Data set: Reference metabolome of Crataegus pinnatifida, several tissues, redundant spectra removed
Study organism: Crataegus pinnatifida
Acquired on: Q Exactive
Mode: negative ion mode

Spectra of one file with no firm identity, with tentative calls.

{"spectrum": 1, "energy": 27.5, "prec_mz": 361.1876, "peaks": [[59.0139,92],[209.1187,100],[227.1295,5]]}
Tentative composition C17H29O8-.
Assigned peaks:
59.0139 = C2H3O2-
209.1187 = C12H17O3-
227.1295 = C12H19O4-

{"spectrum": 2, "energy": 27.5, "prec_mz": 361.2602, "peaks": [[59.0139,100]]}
Small ions: 59.0139 C2H3O2-. Formula candidates: C19H37O6-, score 0.22. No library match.

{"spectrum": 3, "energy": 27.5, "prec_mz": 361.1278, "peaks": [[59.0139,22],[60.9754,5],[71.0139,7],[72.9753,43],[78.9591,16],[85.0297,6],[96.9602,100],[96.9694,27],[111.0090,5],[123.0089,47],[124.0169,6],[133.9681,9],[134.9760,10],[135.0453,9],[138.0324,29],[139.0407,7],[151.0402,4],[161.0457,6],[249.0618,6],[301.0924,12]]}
Small ions: 161.0457 C6H9O5-, 139.0407 C7H7O3-, 85.0297 C4H5O2-, 71.0139 C3H3O2-, 59.0139 C2H3O2-. No formula scored well. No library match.
